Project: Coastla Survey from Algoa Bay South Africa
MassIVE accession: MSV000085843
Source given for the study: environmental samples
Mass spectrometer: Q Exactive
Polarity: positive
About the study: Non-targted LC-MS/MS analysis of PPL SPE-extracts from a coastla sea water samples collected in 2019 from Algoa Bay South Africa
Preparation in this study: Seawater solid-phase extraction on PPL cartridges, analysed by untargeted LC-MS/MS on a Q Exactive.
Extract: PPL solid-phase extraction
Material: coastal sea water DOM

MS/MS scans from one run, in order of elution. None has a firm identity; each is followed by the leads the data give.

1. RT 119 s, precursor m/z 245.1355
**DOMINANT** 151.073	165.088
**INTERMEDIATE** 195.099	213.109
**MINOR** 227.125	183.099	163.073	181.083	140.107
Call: Ion formula probably C8H17N6O3+. This scan alone may not settle the call. (p = 0.69).
Peak formulas, by exact mass: 165.088 C6H9N6+; 183.099 C6H11N6O+; 195.099 C7H11N6O+; 213.109 C7H13N6O2+; 227.125 C8H15N6O2+
Structure candidates for C8H16N6O3 [M+H]+, most likely first: COCNc1nc(NCO)nc(NCOC)n1 0.25; COCN(COC)c1nc(N)nc(NCO)n1 0.11; none of these 0.64

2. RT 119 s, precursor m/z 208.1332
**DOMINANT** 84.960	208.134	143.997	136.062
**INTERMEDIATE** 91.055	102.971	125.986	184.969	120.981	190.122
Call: The ion is C12H18NO2+. Much of the strong signal is not assigned to this ion.

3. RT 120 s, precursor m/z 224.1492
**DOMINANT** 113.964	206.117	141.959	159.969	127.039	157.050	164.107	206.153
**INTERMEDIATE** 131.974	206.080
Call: Ion formula probably C9H22NO5+. Another ion of the same compound would help confirm this.

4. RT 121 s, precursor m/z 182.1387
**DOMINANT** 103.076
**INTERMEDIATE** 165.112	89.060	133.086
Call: [M+NH4]+ of C7H16O4, probably Triethylene glycol monomethyl ether, COCCOCCOCCO. (p = 0.80).
Peak formulas, by exact mass: 89.060 C4H9O2+; 103.076 C5H11O2+; 165.112 C7H17O4+
Structure candidates for C7H16O4 [M+NH4]+, most likely first: Triethylene glycol monomethyl ether, COCCOCCOCCO 0.80; none of these 0.20

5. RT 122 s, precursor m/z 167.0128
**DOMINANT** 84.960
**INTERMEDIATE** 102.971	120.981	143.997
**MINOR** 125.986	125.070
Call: Reads as inorganic or metal-containing ion. (p = 0.80)

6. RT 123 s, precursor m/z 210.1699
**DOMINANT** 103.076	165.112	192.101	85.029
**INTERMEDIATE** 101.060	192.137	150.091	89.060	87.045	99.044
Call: Ion C9H24NO4+, likely [M+NH4]+ of C9H20O4; structure open. This scan alone may not settle the call. (p = 0.89).
Peak formulas, by exact mass: 85.029 C4H5O2+; 87.045 C4H7O2+; 89.060 C4H9O2+; 99.044 C5H7O2+; 101.060 C5H9O2+; 103.076 C5H11O2+; 165.112 C7H17O4+

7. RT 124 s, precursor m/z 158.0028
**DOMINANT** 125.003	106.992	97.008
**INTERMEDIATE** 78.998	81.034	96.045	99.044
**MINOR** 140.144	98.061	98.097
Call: Unknown.

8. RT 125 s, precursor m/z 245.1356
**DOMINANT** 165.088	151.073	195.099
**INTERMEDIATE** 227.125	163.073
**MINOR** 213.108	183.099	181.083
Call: Ion C8H17N6O3+, likely [M+H]+ of C8H16N6O3; structure open. (p = 0.70).
Peak formulas, by exact mass: 163.073 C6H7N6+; 165.088 C6H9N6+; 195.099 C7H11N6O+; 227.125 C8H15N6O2+
Structure candidates for C8H16N6O3 [M+H]+, most likely first: COCNc1nc(NCO)nc(NCOC)n1 0.30; COCN(COC)c1nc(N)nc(NCO)n1 0.18; none of these 0.52

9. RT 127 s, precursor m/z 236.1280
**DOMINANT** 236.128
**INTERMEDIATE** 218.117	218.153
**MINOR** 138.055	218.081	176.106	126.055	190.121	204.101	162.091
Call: Ion C13H18NO3+, likely [M+H]+ of C13H17NO3; structure open. (p = 0.80).
Peak formulas, by exact mass: 126.055 C6H8NO2+; 138.055 C7H8NO2+; 162.091 C10H12NO+; 204.101 C12H14NO2+; 218.117 C13H16NO2+; 236.128 C13H18NO3+ precursor

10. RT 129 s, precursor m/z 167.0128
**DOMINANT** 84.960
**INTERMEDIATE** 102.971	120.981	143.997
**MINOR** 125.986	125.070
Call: Reads as inorganic or metal-containing ion. (p = 0.80)

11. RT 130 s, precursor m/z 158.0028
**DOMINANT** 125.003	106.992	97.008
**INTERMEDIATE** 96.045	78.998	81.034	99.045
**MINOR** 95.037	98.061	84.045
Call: No annotation.

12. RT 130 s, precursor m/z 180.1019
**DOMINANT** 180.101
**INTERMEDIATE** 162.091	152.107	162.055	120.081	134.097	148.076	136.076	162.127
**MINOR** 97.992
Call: Ion C10H14NO2+, likely [M+H]+ of C10H13NO2; structure open. (p = 0.80).
Peak formulas, by exact mass: 120.081 C8H10N+; 134.097 C9H12N+; 136.076 C8H10NO+; 148.076 C9H10NO+; 152.107 C9H14NO+; 162.091 C10H12NO+; 180.101 C10H14NO2+ precursor

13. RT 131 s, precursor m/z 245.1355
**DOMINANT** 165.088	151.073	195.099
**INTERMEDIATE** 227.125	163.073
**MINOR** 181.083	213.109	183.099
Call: Ion C8H17N6O3+, likely [M+H]+ of C8H16N6O3; structure open. (p = 0.70).
Peak formulas, by exact mass: 163.073 C6H7N6+; 165.088 C6H9N6+; 181.083 C6H9N6O+; 195.099 C7H11N6O+; 227.125 C8H15N6O2+
Structure candidates for C8H16N6O3 [M+H]+, most likely first: COCNc1nc(NCO)nc(NCOC)n1 0.30; COCN(COC)c1nc(N)nc(NCO)n1 0.18; none of these 0.52

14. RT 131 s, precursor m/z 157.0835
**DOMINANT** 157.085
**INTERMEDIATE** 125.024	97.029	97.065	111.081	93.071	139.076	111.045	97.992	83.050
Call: Small ions: 111.045 C6H7O2+, 97.029 C5H5O2+.

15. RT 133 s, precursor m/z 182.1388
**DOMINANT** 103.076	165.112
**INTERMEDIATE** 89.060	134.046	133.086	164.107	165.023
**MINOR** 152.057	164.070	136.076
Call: [M+NH4]+ of C7H16O4, probably Triethylene glycol monomethyl ether, COCCOCCOCCO. Class: Organooxygen compounds. (p = 0.79).
Peak formulas, by exact mass: 89.060 C4H9O2+; 103.076 C5H11O2+; 165.112 C7H17O4+
Structure candidates for C7H16O4 [M+NH4]+, most likely first: Triethylene glycol monomethyl ether, COCCOCCOCCO 0.79; none of these 0.21

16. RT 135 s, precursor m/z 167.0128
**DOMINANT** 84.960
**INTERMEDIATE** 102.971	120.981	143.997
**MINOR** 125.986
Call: Reads as inorganic or metal-containing ion. (p = 0.80)

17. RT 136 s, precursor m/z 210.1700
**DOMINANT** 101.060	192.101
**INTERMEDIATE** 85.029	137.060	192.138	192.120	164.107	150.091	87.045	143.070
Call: The ion is C9H24NO4+. This scan alone may not settle the call.

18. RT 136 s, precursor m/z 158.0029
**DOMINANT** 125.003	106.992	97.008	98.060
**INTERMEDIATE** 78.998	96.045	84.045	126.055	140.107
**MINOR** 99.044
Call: Unassigned.

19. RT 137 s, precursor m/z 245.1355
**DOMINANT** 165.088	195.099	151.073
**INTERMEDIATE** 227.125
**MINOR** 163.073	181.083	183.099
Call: Ion C8H17N6O3+, likely [M+H]+ of C8H16N6O3; structure open. (p = 0.70).
Peak formulas, by exact mass: 165.088 C6H9N6+; 195.099 C7H11N6O+; 227.125 C8H15N6O2+
Structure candidates for C8H16N6O3 [M+H]+, most likely first: COCNc1nc(NCO)nc(NCOC)n1 0.30; COCN(COC)c1nc(N)nc(NCO)n1 0.18; none of these 0.52

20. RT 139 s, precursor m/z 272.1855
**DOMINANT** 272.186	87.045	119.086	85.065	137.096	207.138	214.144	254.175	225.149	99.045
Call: Ion formula probably C14H26NO4+. (p = 0.82).
Peak formulas, by exact mass: 85.065 C5H9O+; 87.045 C4H7O2+; 99.045 C5H7O2+; 119.086 C9H11+; 137.096 C9H13O+; 207.138 C13H19O2+; 214.144 C11H20NO3+; 225.149 C13H21O3+; 254.175 C14H24NO3+; 272.186 C14H26NO4+ precursor

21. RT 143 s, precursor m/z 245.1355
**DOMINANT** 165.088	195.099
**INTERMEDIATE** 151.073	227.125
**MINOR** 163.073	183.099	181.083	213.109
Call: Ion C8H17N6O3+, likely [M+H]+ of C8H16N6O3; structure open. (p = 0.70).
Peak formulas, by exact mass: 165.088 C6H9N6+; 195.099 C7H11N6O+; 227.125 C8H15N6O2+
Structure candidates for C8H16N6O3 [M+H]+, most likely first: COCNc1nc(NCO)nc(NCOC)n1 0.30; COCN(COC)c1nc(N)nc(NCO)n1 0.18; none of these 0.52

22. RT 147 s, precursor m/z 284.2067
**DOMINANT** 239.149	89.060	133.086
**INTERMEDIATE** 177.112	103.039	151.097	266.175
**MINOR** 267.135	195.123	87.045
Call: [M+NH4]+ of C12H26O6; best candidate, uncertain: 3,6,9,12,15-Pentaoxaheptadecan-1-ol, CCOCCOCCOCCOCCOCCO. Class: Organooxygen compounds. (p = 0.53).
Peak formulas, by exact mass: 89.060 C4H9O2+; 103.039 C4H7O3+; 151.097 C6H15O4+; 239.149 C10H23O6+
Structure candidates for C12H26O6 [M+NH4]+, most likely first: 3,6,9,12,15-Pentaoxaheptadecan-1-ol, CCOCCOCCOCCOCCOCCO 0.53; none of these 0.47

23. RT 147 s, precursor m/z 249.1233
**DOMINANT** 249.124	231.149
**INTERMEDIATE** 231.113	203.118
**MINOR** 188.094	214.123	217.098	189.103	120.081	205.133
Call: The ion is C13H17N2O3+.

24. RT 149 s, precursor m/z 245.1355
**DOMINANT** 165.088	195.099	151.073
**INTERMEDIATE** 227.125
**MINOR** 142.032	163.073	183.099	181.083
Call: Ion C8H17N6O3+, likely [M+H]+ of C8H16N6O3; structure open. (p = 0.70).
Peak formulas, by exact mass: 165.088 C6H9N6+; 195.099 C7H11N6O+; 227.125 C8H15N6O2+
Structure candidates for C8H16N6O3 [M+H]+, most likely first: COCNc1nc(NCO)nc(NCOC)n1 0.30; COCN(COC)c1nc(N)nc(NCO)n1 0.18; none of these 0.52

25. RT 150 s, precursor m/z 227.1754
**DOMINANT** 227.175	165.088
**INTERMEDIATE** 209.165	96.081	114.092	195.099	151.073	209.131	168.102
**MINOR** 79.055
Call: Ion formula probably C12H23N2O2+. This scan alone may not settle the call.

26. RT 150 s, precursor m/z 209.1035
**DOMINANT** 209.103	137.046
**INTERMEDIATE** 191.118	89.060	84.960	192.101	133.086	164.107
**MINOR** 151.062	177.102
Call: Ion formula probably C9H13N4O2+. (p = 0.75).
Peak formulas, by exact mass: 137.046 C5H5N4O+; 151.062 C6H7N4O+; 209.103 C9H13N4O2+ precursor

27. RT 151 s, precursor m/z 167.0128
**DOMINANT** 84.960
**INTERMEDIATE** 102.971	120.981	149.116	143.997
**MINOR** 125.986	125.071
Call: Reads as inorganic or metal-containing ion. (p = 0.80)

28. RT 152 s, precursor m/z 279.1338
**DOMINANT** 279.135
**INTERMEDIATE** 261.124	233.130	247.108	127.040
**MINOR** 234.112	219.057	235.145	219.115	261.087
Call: Ion formula probably C14H19N2O4+. (p = 0.79).
Peak formulas, by exact mass: 127.040 C6H7O3+; 233.130 C13H17N2O2+; 234.112 C13H16NO3+; 235.145 C13H19N2O2+; 247.108 C13H15N2O3+; 261.124 C14H17N2O3+; 279.135 C14H19N2O4+ precursor

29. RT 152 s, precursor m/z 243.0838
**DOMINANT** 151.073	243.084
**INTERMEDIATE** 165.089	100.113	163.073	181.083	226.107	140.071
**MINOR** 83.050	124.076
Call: Ion C9H16NaO6+, likely [M+Na]+ of C9H16O6; structure open. Another ion of the same compound would help confirm this. (p = 0.83).
Peak formulas, by exact mass: 83.050 C5H7O+; 151.073 C7H12NaO2+; 163.073 C8H12NaO2+; 165.089 C8H14NaO2+; 181.083 C8H14NaO3+; 243.084 C9H16NaO6+ precursor

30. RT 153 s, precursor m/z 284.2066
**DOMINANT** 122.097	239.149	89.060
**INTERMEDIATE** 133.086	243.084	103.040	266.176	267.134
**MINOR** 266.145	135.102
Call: The ion is C12H30NO6+. This scan alone may not settle the call. (p = 0.96).
Peak formulas, by exact mass: 89.060 C4H9O2+; 103.040 C4H7O3+; 135.102 C6H15O3+; 239.149 C10H23O6+

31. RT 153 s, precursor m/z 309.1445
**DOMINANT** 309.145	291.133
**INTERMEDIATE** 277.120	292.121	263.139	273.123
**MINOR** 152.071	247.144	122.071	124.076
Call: The ion is C15H21N2O5+.

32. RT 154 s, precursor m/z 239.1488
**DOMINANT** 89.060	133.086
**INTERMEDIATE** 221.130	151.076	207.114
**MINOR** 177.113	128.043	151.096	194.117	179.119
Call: [M+H]+ of C10H22O6; a weak lead is pentaethylene glycol, OCCOCCOCCOCCOCCO or something close to it. (p = 0.57).
Peak formulas, by exact mass: 89.060 C4H9O2+; 151.076 C9H11O2+
Structure candidates for C10H22O6 [M+H]+, most likely first: pentaethylene glycol, OCCOCCOCCOCCOCCO 0.43; none of these 0.57

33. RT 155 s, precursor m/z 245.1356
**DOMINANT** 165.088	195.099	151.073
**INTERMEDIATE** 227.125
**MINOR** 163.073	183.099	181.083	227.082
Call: Ion C8H17N6O3+, likely [M+H]+ of C8H16N6O3; structure open. (p = 0.70).
Peak formulas, by exact mass: 165.088 C6H9N6+; 195.099 C7H11N6O+; 227.125 C8H15N6O2+
Structure candidates for C8H16N6O3 [M+H]+, most likely first: COCNc1nc(NCO)nc(NCOC)n1 0.30; COCN(COC)c1nc(N)nc(NCO)n1 0.18; none of these 0.52

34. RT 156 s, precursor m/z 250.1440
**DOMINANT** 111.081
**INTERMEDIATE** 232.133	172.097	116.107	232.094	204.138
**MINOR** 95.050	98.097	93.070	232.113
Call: Tentative formulas, best first: C14H20NO3+ (55% of fragment height). Top candidate: [M+H]+ of C14H19NO3. Under C14H20NO3+: fragment formulas: 232.133 C14H18NO2+, 204.138 C13H18NO+, 172.097 C8H14NO3+, 116.107 C6H14NO+, 111.081 C7H11O+, 98.097 C6H12N+, 95.050 C6H7O+, 93.070 C7H9+. Mass differences fit H2O to 232.133, C6H6 to 172.097.
